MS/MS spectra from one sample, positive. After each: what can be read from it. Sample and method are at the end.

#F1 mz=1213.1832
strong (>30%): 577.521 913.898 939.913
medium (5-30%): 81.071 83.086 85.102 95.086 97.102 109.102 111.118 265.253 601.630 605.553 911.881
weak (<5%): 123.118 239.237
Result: Fragments with one fitting formula: 111.118 C8H15+, 109.102 C8H13+, 97.102 C7H13+, 95.086 C7H11+, 85.102 C6H13+, 83.086 C6H11+, 81.071 C6H9+. No formula scored well. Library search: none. Eluted at 19.1 min. Energy setting: 25.

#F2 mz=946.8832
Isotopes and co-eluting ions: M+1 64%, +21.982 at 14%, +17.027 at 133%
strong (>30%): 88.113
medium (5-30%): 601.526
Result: Tentative composition C60H116NO6+. This scan alone may not settle the call. (p = 0.74). Eluted at 19.2 min. Energy setting: 25.

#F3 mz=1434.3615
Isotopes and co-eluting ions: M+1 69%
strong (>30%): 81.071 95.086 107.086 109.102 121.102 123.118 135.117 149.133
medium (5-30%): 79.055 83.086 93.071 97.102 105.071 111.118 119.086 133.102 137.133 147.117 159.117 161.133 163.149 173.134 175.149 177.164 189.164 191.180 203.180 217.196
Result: Fragments with one fitting formula: 173.134 C13H17+, 163.149 C12H19+, 137.133 C10H17+, 135.117 C10H15+, 133.102 C10H13+, 123.118 C9H15+, 119.086 C9H11+, 111.118 C8H15+, 109.102 C8H13+, 107.086 C8H11+, 105.071 C8H9+, 97.102 C7H13+, 95.086 C7H11+, 93.071 C7H9+, 83.086 C6H11+, 81.071 C6H9+, 79.055 C6H7+. No formula scored well. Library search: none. Eluted at 19.3 min. Energy setting: 25.

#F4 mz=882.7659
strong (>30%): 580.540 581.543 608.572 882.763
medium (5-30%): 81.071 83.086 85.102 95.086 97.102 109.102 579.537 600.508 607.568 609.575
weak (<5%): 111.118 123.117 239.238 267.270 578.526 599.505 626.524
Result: Composition C55H102NaO6+; not identified further. What was isolated is the M+1 isotope of that ion. The spectrum may be mixed. Eluted at 19.6 min. Energy setting: 25.

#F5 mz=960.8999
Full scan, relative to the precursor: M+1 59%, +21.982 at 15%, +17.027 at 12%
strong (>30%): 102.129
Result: Tentative composition C61H118NO6+. (p = 0.59). Eluted at 19.7 min. Energy setting: 25.

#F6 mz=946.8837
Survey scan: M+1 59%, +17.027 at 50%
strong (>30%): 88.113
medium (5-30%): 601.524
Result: Tentative composition C60H116NO6+. This scan alone may not settle the call. (p = 0.84). Eluted at 19.7 min. Energy setting: 25.

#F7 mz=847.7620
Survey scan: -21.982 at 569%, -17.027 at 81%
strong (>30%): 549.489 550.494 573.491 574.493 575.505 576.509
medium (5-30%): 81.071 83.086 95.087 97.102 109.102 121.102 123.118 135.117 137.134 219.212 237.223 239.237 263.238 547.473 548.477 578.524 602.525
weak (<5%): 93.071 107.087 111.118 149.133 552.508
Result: Composition C53H100NO6+; not identified further. What was isolated is the M+1 isotope of that ion. Eluted at 19.7 min. Energy setting: 25.

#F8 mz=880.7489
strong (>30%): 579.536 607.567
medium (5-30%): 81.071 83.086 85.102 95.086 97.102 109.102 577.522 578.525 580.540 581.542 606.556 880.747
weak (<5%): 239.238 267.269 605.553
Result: Fragments with one fitting formula: 109.102 C8H13+, 97.102 C7H13+, 95.086 C7H11+, 85.102 C6H13+, 83.086 C6H11+, 81.071 C6H9+. No formula scored well. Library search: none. The spectrum may be mixed. Eluted at 19.9 min. Energy setting: 25.

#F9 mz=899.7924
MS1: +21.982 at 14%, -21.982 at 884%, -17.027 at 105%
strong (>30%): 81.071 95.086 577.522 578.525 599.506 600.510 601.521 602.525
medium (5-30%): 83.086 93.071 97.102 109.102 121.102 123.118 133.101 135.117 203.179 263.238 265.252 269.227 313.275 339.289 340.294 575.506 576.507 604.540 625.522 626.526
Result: Composition C57H104NO6+; not identified further. What was isolated is the M+1 isotope of that ion. Eluted at 19.9 min. Energy setting: 25.

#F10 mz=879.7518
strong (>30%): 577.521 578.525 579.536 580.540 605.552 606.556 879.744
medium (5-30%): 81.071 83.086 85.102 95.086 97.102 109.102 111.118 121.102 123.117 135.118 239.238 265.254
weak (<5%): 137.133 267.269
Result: Fragments with one fitting formula: 135.118 C10H15+, 123.117 C9H15+, 111.118 C8H15+, 109.102 C8H13+, 97.102 C7H13+, 95.086 C7H11+, 85.102 C6H13+, 83.086 C6H11+, 81.071 C6H9+. No formula scored well. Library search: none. The spectrum may be mixed. Eluted at 20.0 min. Energy setting: 25.

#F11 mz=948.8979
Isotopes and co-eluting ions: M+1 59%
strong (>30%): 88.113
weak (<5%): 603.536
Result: Tentative composition C60H118NO6+. This scan alone may not settle the call. (p = 0.80). Eluted at 20.3 min. Energy setting: 25.

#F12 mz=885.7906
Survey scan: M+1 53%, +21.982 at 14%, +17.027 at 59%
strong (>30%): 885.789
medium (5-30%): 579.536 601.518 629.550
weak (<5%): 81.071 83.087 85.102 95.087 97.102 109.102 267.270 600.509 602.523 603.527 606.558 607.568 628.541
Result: Fragments with one fitting formula: 109.102 C8H13+, 97.102 C7H13+, 95.087 C7H11+, 85.102 C6H13+, 83.087 C6H11+, 81.071 C6H9+. No formula scored well. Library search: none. Eluted at 20.4 min. Energy setting: 25.

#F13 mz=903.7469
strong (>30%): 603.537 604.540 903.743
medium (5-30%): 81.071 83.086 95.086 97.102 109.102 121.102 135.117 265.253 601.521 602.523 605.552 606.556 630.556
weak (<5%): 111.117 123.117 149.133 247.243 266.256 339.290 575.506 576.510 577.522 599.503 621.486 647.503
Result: Fragments with one fitting formula: 135.117 C10H15+, 109.102 C8H13+, 97.102 C7H13+, 95.086 C7H11+, 83.086 C6H11+, 81.071 C6H9+. No formula scored well. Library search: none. The spectrum may be mixed. Eluted at 20.6 min. Energy setting: 25.

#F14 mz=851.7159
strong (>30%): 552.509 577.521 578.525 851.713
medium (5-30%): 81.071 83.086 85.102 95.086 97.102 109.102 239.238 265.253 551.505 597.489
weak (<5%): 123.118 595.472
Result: Tentative composition C53H96NaO6+. Another ion of the same compound would help confirm this. The spectrum may be mixed. Eluted at 20.6 min. Energy setting: 25.

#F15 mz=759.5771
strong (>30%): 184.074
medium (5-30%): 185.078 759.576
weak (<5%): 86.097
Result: [M+H]+ of PC 34:2, C42H80NO8P. What was isolated is the M+1 isotope of that ion. (p = 0.92). Eluted at 20.8 min. Energy setting: 25.

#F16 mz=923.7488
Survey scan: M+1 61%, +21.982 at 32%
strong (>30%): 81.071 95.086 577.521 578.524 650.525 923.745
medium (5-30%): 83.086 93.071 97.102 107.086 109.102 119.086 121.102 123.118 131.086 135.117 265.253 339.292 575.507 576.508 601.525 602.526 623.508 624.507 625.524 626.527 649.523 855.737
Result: Fragments with one fitting formula: 135.117 C10H15+, 131.086 C10H11+, 123.118 C9H15+, 119.086 C9H11+, 109.102 C8H13+, 107.086 C8H11+, 97.102 C7H13+, 95.086 C7H11+, 93.071 C7H9+, 83.086 C6H11+, 81.071 C6H9+. No formula scored well. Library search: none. Eluted at 20.9 min. Energy setting: 25.

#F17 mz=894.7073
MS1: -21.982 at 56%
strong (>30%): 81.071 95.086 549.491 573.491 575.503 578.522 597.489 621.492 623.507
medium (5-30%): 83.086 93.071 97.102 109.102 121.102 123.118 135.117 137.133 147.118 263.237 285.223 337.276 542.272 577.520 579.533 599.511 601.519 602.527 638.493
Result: Fragments with one fitting formula: 147.118 C11H15+, 135.117 C10H15+, 123.118 C9H15+, 109.102 C8H13+, 97.102 C7H13+, 95.086 C7H11+, 93.071 C7H9+, 83.086 C6H11+, 81.071 C6H9+. No formula scored well. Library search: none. Eluted at 20.9 min. Energy setting: 25.

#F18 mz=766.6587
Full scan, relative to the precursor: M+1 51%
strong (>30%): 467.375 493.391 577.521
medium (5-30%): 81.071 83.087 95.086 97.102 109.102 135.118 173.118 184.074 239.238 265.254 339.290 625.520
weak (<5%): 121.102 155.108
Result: Tentative composition C46H88NO7+. Eluted at 20.9 min. Energy setting: 25.
Peaks: 81.071 C6H9+; 83.087 C6H11+; 95.086 C7H11+; 97.102 C7H13+; 109.102 C8H13+; 135.118 C10H15+; 155.108 C9H15O2+; 173.118 C9H17O3+; 239.238 C16H31O+; 467.375 C28H51O5+; 493.391 C30H53O5+

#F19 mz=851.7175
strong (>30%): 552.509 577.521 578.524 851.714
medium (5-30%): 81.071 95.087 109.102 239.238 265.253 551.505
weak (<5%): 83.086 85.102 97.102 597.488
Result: Tentative composition C53H96NaO6+. Another ion of the same compound would help confirm this. The spectrum may be mixed. Eluted at 21.0 min. Energy setting: 25.

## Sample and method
MS platform: Thermo Q Exactive Plus Orbitrap
Study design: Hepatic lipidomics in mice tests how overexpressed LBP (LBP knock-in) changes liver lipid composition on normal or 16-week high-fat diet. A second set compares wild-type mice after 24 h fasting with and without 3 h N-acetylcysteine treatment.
Method: positive mode, reversed phase C18
Run type: pooled QC
Sample: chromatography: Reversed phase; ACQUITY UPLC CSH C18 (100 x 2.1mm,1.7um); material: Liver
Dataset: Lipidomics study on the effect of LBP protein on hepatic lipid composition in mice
